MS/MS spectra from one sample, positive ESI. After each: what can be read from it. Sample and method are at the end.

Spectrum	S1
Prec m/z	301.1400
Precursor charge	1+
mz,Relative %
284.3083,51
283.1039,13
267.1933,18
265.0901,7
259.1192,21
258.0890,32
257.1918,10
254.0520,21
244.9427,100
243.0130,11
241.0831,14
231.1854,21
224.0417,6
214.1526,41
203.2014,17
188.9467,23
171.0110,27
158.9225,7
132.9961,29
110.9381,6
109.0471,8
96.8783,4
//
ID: Best ion formula, uncertain: C16H22NaO4+. This scan alone may not settle the call. RT = 2025 s

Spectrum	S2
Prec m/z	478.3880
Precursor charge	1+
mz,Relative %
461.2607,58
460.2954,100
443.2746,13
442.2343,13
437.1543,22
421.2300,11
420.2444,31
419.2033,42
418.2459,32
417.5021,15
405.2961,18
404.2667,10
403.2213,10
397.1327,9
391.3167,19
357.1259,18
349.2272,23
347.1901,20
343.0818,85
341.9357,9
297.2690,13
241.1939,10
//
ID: Best ion formula, uncertain: C29H52NO4+. Some main peaks are unassigned, so the spectrum may be mixed. RT = 2004 s

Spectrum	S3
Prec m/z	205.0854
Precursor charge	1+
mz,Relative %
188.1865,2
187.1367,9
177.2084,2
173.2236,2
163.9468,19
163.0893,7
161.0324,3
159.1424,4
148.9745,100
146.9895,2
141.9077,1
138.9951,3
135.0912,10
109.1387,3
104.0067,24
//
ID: Composition C12H13O3+; not identified further. This scan alone may not settle the call. Some main peaks are unassigned, so the spectrum may be mixed. RT = 1986 s

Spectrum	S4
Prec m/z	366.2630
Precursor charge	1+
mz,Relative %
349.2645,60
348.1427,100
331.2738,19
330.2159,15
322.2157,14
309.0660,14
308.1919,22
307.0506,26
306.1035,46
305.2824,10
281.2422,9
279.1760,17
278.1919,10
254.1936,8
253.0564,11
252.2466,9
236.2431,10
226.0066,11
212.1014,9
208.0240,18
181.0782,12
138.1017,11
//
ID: Best ion formula, uncertain: C21H36NO4+. Some main peaks are unassigned, so the spectrum may be mixed. RT = 2005 s

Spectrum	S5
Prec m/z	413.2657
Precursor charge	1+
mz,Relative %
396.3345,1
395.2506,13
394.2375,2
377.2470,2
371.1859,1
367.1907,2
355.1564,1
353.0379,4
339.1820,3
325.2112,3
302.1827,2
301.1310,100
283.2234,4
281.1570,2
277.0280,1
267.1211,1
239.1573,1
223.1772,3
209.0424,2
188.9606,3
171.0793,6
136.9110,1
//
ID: Best ion formula, uncertain: C24H38NaO4+. This scan alone may not settle the call. RT = 2007 s

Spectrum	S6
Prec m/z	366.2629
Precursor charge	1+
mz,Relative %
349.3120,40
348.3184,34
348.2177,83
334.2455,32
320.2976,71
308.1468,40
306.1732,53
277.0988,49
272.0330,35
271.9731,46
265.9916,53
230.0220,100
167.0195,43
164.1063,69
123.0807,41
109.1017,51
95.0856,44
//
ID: Best ion formula, uncertain: C21H36NO4+. RT = 1965 s

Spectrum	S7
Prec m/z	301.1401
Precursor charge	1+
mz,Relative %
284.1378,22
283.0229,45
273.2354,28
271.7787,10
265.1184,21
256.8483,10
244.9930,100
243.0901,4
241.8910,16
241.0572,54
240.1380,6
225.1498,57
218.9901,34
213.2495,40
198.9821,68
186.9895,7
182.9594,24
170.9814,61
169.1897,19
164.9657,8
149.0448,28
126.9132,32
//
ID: Best ion formula, uncertain: C16H22NaO4+. This scan alone may not settle the call. RT = 2012 s

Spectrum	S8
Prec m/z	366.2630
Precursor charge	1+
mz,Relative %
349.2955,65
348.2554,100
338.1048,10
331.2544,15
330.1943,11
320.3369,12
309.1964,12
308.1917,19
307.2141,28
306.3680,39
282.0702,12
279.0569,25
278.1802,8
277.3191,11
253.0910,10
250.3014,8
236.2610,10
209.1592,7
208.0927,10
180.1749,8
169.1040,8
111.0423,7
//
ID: Best ion formula, uncertain: C21H36NO4+. Some main peaks are unassigned, so the spectrum may be mixed. RT = 1979 s

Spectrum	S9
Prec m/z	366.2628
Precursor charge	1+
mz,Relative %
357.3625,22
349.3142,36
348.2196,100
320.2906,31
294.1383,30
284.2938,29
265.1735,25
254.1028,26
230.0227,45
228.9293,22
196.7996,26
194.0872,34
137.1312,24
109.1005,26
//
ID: Best ion formula, uncertain: C21H36NO4+. This scan alone may not settle the call. RT = 1991 s

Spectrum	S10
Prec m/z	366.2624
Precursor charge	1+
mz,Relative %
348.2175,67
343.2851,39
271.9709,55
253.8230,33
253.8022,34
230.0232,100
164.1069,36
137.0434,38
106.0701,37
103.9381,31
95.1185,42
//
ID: Best ion formula, uncertain: C21H36NO4+. This scan alone may not settle the call. RT = 1952 s

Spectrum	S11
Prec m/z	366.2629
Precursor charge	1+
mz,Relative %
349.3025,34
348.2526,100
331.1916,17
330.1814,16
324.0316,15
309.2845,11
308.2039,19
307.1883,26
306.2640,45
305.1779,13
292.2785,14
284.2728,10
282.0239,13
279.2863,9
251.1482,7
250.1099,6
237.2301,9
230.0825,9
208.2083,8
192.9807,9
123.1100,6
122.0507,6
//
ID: Composition C21H36NO4+; not identified further. RT = 1966 s

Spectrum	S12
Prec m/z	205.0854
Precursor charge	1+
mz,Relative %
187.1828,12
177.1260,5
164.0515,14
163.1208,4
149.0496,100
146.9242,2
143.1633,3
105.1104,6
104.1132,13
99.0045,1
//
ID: Composition C12H13O3+; not identified further. This scan alone may not settle the call. Some main peaks are unassigned, so the spectrum may be mixed. RT = 1960 s

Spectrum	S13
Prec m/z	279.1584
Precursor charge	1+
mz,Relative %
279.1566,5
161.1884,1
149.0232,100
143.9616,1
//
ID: Likely formula C16H22O4 ([M+H]+, ion C16H23O4+). RT = 1999 s.
Structure candidates for C16H22O4 [M+H]+, most likely first: Dibutyl phthalate, CCCCOC(=O)c1ccccc1C(=O)OCCCC (0.27); Diisobutyl phthalate, CC(C)COC(=O)c1ccccc1C(=O)OCC(C)C (0.07); Octyl hydrogen phthalate, CCCCCCCCOC(=O)c1ccccc1C(=O)O (0.06); not listed (0.60)
Peak assignments: 149.0232 C8H5O3+ loss of C8H18O; 279.1566 precursor

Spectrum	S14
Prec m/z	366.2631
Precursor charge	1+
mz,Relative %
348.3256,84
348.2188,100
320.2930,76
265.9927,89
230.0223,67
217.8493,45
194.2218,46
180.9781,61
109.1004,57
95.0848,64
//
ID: Best ion formula, uncertain: C21H36NO4+. This scan alone may not settle the call. RT = 2017 s

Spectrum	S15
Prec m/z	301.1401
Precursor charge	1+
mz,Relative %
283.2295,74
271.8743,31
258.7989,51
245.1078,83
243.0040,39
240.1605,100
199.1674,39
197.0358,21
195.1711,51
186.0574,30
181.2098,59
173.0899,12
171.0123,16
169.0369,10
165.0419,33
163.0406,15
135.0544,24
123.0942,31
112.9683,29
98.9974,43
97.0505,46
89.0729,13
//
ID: Best ion formula, uncertain: C16H22NaO4+. This scan alone may not settle the call. RT = 1959 s

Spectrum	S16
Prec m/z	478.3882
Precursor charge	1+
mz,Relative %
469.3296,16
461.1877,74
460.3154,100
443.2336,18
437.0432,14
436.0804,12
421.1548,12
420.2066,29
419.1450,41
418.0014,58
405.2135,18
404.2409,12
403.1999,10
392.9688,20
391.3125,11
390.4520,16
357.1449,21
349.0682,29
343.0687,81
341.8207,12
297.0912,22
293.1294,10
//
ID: Best ion formula, uncertain: C29H52NO4+. Some main peaks are unassigned, so the spectrum may be mixed. RT = 1978 s

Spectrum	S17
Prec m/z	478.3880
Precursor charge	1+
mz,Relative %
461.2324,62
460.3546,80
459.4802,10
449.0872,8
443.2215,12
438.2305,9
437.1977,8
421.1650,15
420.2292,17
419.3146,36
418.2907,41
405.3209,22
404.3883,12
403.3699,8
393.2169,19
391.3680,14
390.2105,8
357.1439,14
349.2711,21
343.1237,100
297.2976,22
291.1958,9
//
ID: Best ion formula, uncertain: C29H52NO4+. Some main peaks are unassigned, so the spectrum may be mixed. RT = 1965 s

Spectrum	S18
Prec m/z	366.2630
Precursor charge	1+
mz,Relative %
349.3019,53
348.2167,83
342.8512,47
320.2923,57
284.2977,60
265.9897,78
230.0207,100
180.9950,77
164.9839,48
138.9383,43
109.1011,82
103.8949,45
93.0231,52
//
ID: Best ion formula, uncertain: C21H36NO4+. This scan alone may not settle the call. RT = 1978 s

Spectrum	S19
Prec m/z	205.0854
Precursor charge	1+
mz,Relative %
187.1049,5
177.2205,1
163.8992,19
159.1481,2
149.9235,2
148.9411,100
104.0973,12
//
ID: Best ion formula, uncertain: C12H13O3+. This scan alone may not settle the call. Some main peaks are unassigned, so the spectrum may be mixed. RT = 2026 s

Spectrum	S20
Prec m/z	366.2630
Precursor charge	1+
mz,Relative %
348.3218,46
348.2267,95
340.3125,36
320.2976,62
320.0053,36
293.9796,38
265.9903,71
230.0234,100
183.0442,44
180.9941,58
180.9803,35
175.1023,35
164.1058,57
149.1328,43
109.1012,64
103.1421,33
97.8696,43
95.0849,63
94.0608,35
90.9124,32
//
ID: Best ion formula, uncertain: C21H36NO4+. This scan alone may not settle the call. RT = 2004 s

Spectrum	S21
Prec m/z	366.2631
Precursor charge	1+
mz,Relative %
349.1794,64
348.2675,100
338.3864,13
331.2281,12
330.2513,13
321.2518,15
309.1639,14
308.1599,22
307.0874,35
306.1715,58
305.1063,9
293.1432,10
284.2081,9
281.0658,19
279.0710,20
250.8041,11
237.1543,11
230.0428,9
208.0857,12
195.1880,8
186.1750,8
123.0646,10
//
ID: Best ion formula, uncertain: C21H36NO4+. Some main peaks are unassigned, so the spectrum may be mixed. RT = 2018 s

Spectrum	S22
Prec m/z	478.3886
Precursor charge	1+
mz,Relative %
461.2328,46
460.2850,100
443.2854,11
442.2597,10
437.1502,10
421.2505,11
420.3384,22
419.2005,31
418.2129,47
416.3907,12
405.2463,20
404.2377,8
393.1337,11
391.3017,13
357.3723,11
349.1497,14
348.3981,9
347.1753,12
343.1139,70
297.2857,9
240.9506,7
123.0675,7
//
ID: Best ion formula, uncertain: C29H52NO4+. This scan alone may not settle the call. Some main peaks are unassigned, so the spectrum may be mixed. RT = 2017 s

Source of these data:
Species: Homo sapiens
Acquired on: LTQ Velos ETD
Preparation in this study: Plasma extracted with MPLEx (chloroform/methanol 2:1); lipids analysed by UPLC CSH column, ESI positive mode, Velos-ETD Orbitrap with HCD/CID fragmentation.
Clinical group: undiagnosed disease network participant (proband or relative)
Material: blood plasma
Method: LC-MS/MS lipidomics, positive mode
Data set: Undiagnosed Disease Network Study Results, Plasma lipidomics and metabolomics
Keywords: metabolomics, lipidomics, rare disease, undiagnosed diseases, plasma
